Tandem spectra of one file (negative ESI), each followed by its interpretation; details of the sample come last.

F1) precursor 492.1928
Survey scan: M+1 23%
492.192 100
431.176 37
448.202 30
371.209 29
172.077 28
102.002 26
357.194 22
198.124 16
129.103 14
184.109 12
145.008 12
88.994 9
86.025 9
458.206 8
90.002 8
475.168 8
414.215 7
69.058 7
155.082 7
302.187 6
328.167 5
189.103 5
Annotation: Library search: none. Formula candidates: C25H29F3N3O2S- 0.53. The first would be C25H30F3N3O2S as [M-H]-. Under C25H29F3N3O2S-: fragments: 448.202 C24H29F3N3S-, 431.176 C24H26F3N2S-. Neutral losses: CO2 to 448.202. It comes off at 475 s. CE 30.

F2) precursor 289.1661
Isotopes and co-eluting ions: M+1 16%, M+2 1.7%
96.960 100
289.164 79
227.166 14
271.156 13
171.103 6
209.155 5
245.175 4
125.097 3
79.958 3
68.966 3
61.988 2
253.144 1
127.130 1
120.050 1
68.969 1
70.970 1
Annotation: Tentative composition C14H25O6-. It comes off at 475 s. CE 30.

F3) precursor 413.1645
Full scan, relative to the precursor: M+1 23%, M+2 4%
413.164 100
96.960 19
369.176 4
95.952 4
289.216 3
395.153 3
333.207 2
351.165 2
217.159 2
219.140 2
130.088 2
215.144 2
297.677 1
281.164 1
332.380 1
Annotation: Fragment formulas: 395.153 C20H27O6S-, 333.207 C20H29O4-, 289.216 C19H29O2-, 96.960 HO4S-. Tentative composition C20H29O7S-. Estimated probability 0.83. It comes off at 481 s. CE 30.
Structure candidates for C20H30O7S [M-H]-, most likely first: CC1(CCOS(=O)(=O)O)CCC2(O)C(=CC3OC(=O)C4(C)CCCC2(C)C34)C1 (16%) | none of these (84%)

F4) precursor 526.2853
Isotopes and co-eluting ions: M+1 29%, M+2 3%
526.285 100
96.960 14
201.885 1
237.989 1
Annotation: Likely formula C27H45NO7S ([M-H]-, ion C27H44NO7S-). Likely class: Steroids and steroid derivatives. Estimated probability 0.71. It comes off at 504 s. CE 30.

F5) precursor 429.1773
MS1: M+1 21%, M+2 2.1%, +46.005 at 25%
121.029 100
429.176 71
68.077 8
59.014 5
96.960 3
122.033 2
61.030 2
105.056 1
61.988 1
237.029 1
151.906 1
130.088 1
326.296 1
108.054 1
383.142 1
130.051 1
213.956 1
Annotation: Tentative composition C20H29O10-. This spectrum alone may not be enough to confirm it. Estimated probability 0.83. It comes off at 516 s. CE 30.
Structure candidates for C20H30O10 [M-H]-, most likely first: O=C(O)c1ccc(C(=O)OCCOCCOCCOCCOCCOCCO)cc1 (in silico) (10%) | none of these (90%)

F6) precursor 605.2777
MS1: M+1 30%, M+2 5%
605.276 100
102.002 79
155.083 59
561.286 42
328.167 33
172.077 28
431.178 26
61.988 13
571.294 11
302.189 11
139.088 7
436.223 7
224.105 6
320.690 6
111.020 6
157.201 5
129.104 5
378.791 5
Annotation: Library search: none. No confident formula. Neutral losses: CO2 to 561.286. It comes off at 541 s. CE 30.

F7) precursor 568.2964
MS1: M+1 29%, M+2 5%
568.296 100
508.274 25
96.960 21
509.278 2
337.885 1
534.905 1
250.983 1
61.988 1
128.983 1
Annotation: Tentative composition C29H46NO8S-. Estimated probability 0.81. It comes off at 583 s. CE 30.

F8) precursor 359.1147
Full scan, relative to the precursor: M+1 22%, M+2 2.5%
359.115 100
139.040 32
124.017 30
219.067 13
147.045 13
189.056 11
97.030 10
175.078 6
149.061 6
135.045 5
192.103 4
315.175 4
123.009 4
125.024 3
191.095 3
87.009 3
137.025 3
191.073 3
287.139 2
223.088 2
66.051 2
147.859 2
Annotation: Tentative composition C19H19O7-. Estimated probability 0.51. It comes off at 584 s. CE 30.

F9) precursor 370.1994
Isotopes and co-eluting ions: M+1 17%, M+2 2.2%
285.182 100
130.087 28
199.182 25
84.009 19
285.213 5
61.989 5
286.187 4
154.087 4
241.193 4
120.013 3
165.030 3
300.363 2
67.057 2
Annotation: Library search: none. Formula candidates: C17H28N3O6- 0.22. It comes off at 596 s. CE 30.

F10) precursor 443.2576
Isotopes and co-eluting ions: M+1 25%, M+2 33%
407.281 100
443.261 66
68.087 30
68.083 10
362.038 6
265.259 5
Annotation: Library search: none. Formula candidates: C24H40ClO5- 0.13. Neutral losses: HCl to 407.281. It comes off at 608 s. CE 30.

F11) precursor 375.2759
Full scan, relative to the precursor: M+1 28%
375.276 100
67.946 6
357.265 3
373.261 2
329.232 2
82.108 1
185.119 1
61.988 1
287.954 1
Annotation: Main product ions: 357.265 C20H37O5-, 185.119 C10H17O3-. Tentative composition C20H39O6-. It comes off at 608 s. CE 30.

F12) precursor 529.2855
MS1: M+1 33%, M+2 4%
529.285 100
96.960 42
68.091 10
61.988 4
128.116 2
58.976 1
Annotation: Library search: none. Formula candidates: C28H41N4O4S- 0.16. It comes off at 614 s. CE 30.

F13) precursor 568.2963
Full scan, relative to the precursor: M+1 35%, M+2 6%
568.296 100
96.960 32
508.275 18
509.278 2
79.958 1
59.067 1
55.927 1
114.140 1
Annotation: Tentative composition C29H46NO8S-. Estimated probability 0.81. It comes off at 630 s. CE 30.

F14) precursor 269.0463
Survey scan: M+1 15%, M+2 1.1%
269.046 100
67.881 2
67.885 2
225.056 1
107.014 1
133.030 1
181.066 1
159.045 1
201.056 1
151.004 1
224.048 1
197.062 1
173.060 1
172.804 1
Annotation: Composition C15H9O5-; not identified further. It comes off at 639 s. CE 30.

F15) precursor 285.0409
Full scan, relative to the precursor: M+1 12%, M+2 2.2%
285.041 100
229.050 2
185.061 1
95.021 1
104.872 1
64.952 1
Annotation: Tentative composition C15H9O6-. It comes off at 651 s. CE 30.

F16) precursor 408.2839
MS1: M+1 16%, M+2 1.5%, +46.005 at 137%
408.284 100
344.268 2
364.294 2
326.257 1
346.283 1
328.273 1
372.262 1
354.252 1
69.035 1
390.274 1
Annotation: Composition C24H39O5-; not identified further. The selected precursor is its M+1 isotope peak. It comes off at 665 s. CE 30.

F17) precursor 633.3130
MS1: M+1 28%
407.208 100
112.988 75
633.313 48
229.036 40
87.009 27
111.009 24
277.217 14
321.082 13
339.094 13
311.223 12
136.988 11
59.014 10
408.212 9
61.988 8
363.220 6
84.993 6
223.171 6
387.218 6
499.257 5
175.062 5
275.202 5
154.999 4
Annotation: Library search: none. No confident formula. It comes off at 693 s. CE 30.

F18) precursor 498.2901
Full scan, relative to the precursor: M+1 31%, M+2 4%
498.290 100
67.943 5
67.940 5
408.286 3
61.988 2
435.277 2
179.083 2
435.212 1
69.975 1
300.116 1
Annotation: Tentative composition C26H44NO6S-. It comes off at 693 s. CE 30.

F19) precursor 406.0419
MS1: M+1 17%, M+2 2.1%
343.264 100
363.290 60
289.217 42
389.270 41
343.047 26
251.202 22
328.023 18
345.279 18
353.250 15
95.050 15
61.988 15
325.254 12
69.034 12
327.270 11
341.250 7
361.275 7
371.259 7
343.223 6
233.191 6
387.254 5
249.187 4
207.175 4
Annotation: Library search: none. No confident formula. It comes off at 698 s. CE 30.

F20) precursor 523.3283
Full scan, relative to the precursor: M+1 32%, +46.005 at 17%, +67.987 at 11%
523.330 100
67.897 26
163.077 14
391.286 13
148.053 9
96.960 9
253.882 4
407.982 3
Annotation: Tentative composition C29H47O8-. It comes off at 702 s. CE 30.

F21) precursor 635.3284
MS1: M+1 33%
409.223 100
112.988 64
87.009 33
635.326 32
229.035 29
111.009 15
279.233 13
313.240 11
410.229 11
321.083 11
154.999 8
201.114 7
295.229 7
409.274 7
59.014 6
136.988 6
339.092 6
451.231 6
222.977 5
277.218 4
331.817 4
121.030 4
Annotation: Fragments: 409.223 C22H33O7-, 279.233 C18H31O2-, 229.035 C9H9O7-, 112.988 C4HO4-, 111.009 C5H3O3-, 87.009 C3H3O3-. Tentative composition C30H51O14-. Estimated probability 0.57. It comes off at 710 s. CE 30.

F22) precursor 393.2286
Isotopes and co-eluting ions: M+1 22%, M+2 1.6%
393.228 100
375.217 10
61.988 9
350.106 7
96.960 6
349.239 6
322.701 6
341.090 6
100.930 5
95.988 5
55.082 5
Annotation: Tentative composition C22H33O6-. It comes off at 723 s. CE 30.

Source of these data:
MS platform: Thermo Scientific Q Exactive Plus
